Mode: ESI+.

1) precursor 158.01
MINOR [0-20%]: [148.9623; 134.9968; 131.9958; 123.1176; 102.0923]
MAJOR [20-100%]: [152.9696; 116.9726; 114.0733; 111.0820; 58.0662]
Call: Reads as inorganic or metal-containing ion. This scan alone may not settle the call. Eluted at 444 s.

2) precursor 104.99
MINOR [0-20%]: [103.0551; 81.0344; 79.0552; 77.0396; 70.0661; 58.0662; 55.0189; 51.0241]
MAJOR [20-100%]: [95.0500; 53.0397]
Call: Formula: undetermined. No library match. Eluted at 442 s.

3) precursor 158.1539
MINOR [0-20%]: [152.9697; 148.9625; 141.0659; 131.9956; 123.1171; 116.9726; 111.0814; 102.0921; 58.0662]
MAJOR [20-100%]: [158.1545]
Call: Small ions: 102.0921 C5H12NO+. Formula: undetermined. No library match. Eluted at 443 s.

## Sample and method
Species: Rhodospirillales_bacterium
Acquired on: Q Exactive
Preparation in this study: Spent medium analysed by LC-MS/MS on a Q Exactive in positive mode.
Method: Q Exactive, positive mode, LC-MS/MS
Material: spent medium
Strain: URHD0017
Treatment: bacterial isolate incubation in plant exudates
Project: Avena isolates exudates uptake
